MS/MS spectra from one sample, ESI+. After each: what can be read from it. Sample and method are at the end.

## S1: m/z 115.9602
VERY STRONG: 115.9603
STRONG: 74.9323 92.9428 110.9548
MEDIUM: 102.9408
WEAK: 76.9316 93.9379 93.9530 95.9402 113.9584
Reads as inorganic or metal-containing ion. Confidence 0.80. Retention time: 447 s.

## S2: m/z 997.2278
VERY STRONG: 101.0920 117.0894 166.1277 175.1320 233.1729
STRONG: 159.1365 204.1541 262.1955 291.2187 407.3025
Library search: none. No confident formula. Retention time: 374 s.

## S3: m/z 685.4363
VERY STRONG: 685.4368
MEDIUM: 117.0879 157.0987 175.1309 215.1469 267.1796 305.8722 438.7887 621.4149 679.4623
Composition C42H63NaO4P+; not identified further. Another ion of the same compound would help confirm this. Retention time: 383 s.

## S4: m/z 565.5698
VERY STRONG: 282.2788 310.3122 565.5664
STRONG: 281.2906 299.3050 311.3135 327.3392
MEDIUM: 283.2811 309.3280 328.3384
[M+H]+ of C36H72N2O2; probably N-[2-(hexadecanoylamino)ethyl]octadecanamide, CCCCCCCCCCCCCCCCCC(=O)NCCNC(=O)CCCCCCCCCCCCCCC or a near isomer. Confidence 0.71. Retention time: 441 s.
Candidates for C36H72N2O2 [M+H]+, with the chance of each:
  N-[2-(hexadecanoylamino)ethyl]octadecanamide, CCCCCCCCCCCCCCCCCC(=O)NCCNC(=O)CCCCCCCCCCCCCCC: 71%
  something else: 29%
Peak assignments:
  m/z 282.2788 C18H36NO+
  m/z 299.3050 C18H39N2O+
  m/z 309.3280 C20H41N2+
  m/z 310.3122 C20H40NO+
  m/z 565.5664 C36H73N2O2+ (precursor)

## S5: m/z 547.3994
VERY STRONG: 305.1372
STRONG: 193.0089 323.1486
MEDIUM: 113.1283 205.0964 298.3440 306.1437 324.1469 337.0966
Ion C33H55O6+, likely [M+H]+ of C33H54O6; structure open. Class: Benzene and substituted derivatives. Confidence 0.92. Retention time: 431 s.
Candidates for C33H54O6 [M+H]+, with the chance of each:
  Tris(2-ethylhexyl)trimellitate, CCCCC(CC)COC(=O)c1ccc(C(=O)OCC(CC)CCCC)c(C(=O)OCC(CC)CCCC)c1: 30%
  trioctyl benzene-1,2,4-tricarboxylate, CCCCCCCCOC(=O)c1ccc(C(=O)OCCCCCCCC)c(C(=O)OCCCCCCCC)c1: 14%
  tris(6-methylheptyl) benzene-1,2,4-tricarboxylate, CC(C)CCCCCOC(=O)c1ccc(C(=O)OCCCCCC(C)C)c(C(=O)OCCCCCC(C)C)c1: 9%
  trioctan-2-yl benzene-1,2,4-tricarboxylate, CCCCCCC(C)OC(=O)c1ccc(C(=O)OC(C)CCCCCC)c(C(=O)OC(C)CCCCCC)c1: 4%
  something else: 43%
Peak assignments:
  m/z 305.1372 C17H21O5+
  m/z 323.1486 C17H23O6+

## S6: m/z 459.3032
VERY STRONG: 347.1801 403.2405 459.3064
STRONG: 291.1156 348.1810 404.2396
MEDIUM: 235.0535 292.1169 327.1816 457.3062
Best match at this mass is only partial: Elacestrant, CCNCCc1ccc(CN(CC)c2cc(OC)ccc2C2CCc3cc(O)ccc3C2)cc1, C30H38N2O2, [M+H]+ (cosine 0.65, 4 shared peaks). No confident formula. Precursor loses C4H8 to 403.2405. Retention time: 359 s.

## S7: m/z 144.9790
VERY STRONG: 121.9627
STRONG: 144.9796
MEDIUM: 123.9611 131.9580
Reads as inorganic or metal-containing ion. This scan alone may not settle the call. Confidence 0.74. Retention time: 449 s.

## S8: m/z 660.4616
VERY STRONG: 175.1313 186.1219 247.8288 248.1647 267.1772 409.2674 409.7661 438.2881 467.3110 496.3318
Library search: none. No confident formula. Retention time: 350 s.

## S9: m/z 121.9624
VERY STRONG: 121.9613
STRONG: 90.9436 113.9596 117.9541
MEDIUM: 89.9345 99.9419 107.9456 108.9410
Reads as inorganic or metal-containing ion. Confidence 0.80. Retention time: 449 s.

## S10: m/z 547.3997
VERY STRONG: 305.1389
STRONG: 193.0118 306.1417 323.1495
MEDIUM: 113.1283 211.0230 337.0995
Ion C33H55O6+, likely [M+H]+ of C33H54O6; structure open. Class: Benzene and substituted derivatives. Confidence 0.94. Retention time: 432 s.
Candidates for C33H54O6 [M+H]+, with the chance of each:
  Tris(2-ethylhexyl)trimellitate, CCCCC(CC)COC(=O)c1ccc(C(=O)OCC(CC)CCCC)c(C(=O)OCC(CC)CCCC)c1: 30%
  trioctyl benzene-1,2,4-tricarboxylate, CCCCCCCCOC(=O)c1ccc(C(=O)OCCCCCCCC)c(C(=O)OCCCCCCCC)c1: 14%
  tris(6-methylheptyl) benzene-1,2,4-tricarboxylate, CC(C)CCCCCOC(=O)c1ccc(C(=O)OCCCCCC(C)C)c(C(=O)OCCCCCC(C)C)c1: 9%
  trioctan-2-yl benzene-1,2,4-tricarboxylate, CCCCCCC(C)OC(=O)c1ccc(C(=O)OC(C)CCCCCC)c(C(=O)OC(C)CCCCCC)c1: 4%
  something else: 43%
Peak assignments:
  m/z 193.0118 C9H5O5+
  m/z 211.0230 C9H7O6+
  m/z 305.1389 C17H21O5+
  m/z 323.1495 C17H23O6+

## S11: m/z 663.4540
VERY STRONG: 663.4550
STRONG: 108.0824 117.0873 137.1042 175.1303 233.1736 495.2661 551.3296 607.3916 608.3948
Tentatively Tris(2,4-di-tert-butylphenyl)phosphate, CC(C)(C)c1ccc(OP(=O)(Oc2ccc(C(C)(C)C)cc2C(C)(C)C)Oc2ccc(C(C)(C)C)cc2C(C)(C)C)c(C(C)(C)C)c1 (C42H63O4P, [M+H]+). Retention time: 384 s.

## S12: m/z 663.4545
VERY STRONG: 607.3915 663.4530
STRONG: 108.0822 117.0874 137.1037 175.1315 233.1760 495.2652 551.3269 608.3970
Composition C42H64O4P+; not identified further. This scan alone may not settle the call. Retention time: 384 s.

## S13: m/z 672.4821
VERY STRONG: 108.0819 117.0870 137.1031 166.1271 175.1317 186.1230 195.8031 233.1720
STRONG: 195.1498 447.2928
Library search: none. No confident formula. Low-mass fragments fit 108.0819 C7H10N+. Retention time: 386 s.

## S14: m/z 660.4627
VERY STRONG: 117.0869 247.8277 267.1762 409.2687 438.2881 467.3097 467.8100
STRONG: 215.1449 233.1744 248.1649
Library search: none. No confident formula. Retention time: 348 s.

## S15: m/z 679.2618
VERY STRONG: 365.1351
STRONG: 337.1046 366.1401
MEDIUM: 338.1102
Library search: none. Tentative formulas, best first: C33H43O15+ 0.28. Retention time: 434 s.

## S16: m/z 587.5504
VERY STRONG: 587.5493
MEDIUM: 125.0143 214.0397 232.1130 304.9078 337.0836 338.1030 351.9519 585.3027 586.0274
Composition C36H72N2NaO2+; not identified further. Another ion of the same compound would help confirm this. Retention time: 444 s.

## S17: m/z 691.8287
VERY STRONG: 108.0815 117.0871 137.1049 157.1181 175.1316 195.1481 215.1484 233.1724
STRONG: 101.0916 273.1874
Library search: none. No confident formula. Low-mass fragments fit 108.0815 C7H10N+. Retention time: 403 s.

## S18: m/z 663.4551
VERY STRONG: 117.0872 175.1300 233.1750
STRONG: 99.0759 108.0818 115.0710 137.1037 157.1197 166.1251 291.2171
Composition C42H64O4P+; not identified further. This scan alone may not settle the call. Some main peaks are unassigned, so the spectrum may be mixed. Retention time: 380 s.

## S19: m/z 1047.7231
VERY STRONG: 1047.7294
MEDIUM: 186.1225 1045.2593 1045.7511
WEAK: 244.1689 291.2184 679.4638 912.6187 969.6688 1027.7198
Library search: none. No confident formula. Precursor loses HF to 1027.7198, C6H6 to 969.6688. Retention time: 405 s.

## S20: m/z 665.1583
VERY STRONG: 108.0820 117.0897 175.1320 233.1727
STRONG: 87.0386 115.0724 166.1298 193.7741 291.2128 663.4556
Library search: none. No confident formula. Low-mass fragments fit 108.0820 C7H10N+. Retention time: 366 s.

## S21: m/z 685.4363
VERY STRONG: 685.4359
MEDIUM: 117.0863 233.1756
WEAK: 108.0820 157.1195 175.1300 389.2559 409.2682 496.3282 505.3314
Composition C42H63NaO4P+; not identified further. Another ion of the same compound would help confirm this. Retention time: 384 s.

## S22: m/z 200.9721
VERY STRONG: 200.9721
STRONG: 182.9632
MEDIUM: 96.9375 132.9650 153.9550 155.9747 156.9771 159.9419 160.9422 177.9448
Reads as inorganic or metal-containing ion. This scan alone may not settle the call. Confidence 0.78. Retention time: 447 s.

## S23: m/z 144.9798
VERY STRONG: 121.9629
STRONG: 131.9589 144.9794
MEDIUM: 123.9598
Reads as inorganic or metal-containing ion. This scan alone may not settle the call. Confidence 0.69. Retention time: 448 s.

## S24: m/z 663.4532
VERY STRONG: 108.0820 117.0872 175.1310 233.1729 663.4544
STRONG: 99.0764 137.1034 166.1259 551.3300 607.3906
Composition C42H64O4P+; not identified further. This scan alone may not settle the call. Some main peaks are unassigned, so the spectrum may be mixed. Retention time: 382 s.

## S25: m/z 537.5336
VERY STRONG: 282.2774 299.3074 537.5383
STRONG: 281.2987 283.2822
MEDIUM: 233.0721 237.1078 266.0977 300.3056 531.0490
Tentatively N-[2-(hexadecanoylamino)ethyl]hexadecanamide, CCCCCCCCCCCCCCCC(=O)NCCNC(=O)CCCCCCCCCCCCCCC or a related isomer (C34H68N2O2, [M+H]+). Class: Fatty Acyls. This scan alone may not settle the call. Confidence 0.63. Retention time: 357 s.
Candidates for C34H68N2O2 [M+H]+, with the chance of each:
  N-[2-(hexadecanoylamino)ethyl]hexadecanamide, CCCCCCCCCCCCCCCC(=O)NCCNC(=O)CCCCCCCCCCCCCCC: 63%
  something else: 37%
Peak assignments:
  m/z 282.2774 C18H36NO+
  m/z 299.3074 C18H39N2O+
  m/z 537.5383 C34H69N2O2+ (precursor)

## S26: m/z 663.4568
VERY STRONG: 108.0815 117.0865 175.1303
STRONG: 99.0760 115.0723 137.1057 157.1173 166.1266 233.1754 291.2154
Composition C42H64O4P+; not identified further. This scan alone may not settle the call. Some main peaks are unassigned, so the spectrum may be mixed. Retention time: 380 s.

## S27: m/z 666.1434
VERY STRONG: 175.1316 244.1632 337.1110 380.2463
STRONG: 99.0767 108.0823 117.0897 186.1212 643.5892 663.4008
Tentative composition C27H33KNO16+. Another ion of the same compound would help confirm this. Some main peaks are unassigned, so the spectrum may be mixed. Retention time: 342 s.

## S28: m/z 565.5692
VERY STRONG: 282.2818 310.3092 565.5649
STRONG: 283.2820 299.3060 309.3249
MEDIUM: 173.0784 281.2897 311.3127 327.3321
Composition C36H73N2O2+; not identified further. This scan alone may not settle the call. Retention time: 440 s.

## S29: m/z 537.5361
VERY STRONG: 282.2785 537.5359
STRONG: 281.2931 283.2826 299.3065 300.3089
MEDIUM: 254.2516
Tentatively N-[2-(hexadecanoylamino)ethyl]hexadecanamide, CCCCCCCCCCCCCCCC(=O)NCCNC(=O)CCCCCCCCCCCCCCC or a related isomer (C34H68N2O2, [M+H]+). Class: Fatty Acyls. This scan alone may not settle the call. Confidence 0.63. Retention time: 359 s.
Candidates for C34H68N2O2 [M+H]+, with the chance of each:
  N-[2-(hexadecanoylamino)ethyl]hexadecanamide, CCCCCCCCCCCCCCCC(=O)NCCNC(=O)CCCCCCCCCCCCCCC: 63%
  something else: 37%
Peak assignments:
  m/z 281.2931 C18H37N2+
  m/z 282.2785 C18H36NO+
  m/z 299.3065 C18H39N2O+
  m/z 537.5359 C34H69N2O2+ (precursor)

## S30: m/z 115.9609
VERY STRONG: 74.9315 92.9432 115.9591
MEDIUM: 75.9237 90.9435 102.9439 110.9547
Reads as inorganic or metal-containing ion. Confidence 0.80. Retention time: 447 s.

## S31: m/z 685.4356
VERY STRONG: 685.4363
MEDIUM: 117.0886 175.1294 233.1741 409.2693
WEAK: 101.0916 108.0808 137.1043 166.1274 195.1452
Composition C42H63NaO4P+; not identified further. Another ion of the same compound would help confirm this. Retention time: 386 s.

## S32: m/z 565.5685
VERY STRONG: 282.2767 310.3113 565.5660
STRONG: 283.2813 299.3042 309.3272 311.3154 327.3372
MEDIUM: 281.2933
[M+H]+ of C36H72N2O2; probably N-[2-(hexadecanoylamino)ethyl]octadecanamide, CCCCCCCCCCCCCCCCCC(=O)NCCNC(=O)CCCCCCCCCCCCCCC or a near isomer. Confidence 0.72. Retention time: 441 s.
Candidates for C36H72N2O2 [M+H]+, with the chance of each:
  N-[2-(hexadecanoylamino)ethyl]octadecanamide, CCCCCCCCCCCCCCCCCC(=O)NCCNC(=O)CCCCCCCCCCCCCCC: 72%
  something else: 28%
Peak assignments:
  m/z 281.2933 C18H37N2+
  m/z 282.2767 C18H36NO+
  m/z 299.3042 C18H39N2O+
  m/z 309.3272 C20H41N2+
  m/z 310.3113 C20H40NO+
  m/z 327.3372 C20H43N2O+
  m/z 565.5660 C36H73N2O2+ (precursor)

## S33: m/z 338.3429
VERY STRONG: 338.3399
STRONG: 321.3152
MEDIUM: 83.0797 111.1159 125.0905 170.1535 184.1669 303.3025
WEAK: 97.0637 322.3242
Tentatively the lipid FA 22:1 amide (C22H43NO, [M+H]+). Confidence 0.61. Retention time: 356 s.
Peak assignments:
  m/z 97.0637 C6H9O+
  m/z 111.1159 C8H15+
  m/z 170.1535 C10H20NO+
  m/z 184.1669 C11H22NO+
  m/z 303.3025 C22H39+
  m/z 321.3152 C22H41O+
  m/z 338.3399 C22H44NO+ (precursor)

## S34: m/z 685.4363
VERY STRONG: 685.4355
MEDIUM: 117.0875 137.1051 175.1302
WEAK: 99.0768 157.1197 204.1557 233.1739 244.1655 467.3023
Composition C42H63NaO4P+; not identified further. Another ion of the same compound would help confirm this. Retention time: 385 s.

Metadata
Mass spectrometer: maXis
Study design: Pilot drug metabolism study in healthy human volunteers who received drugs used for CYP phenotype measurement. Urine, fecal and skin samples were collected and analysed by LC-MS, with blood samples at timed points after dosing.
Run type: blank
Title: DrugMetabolism
Repository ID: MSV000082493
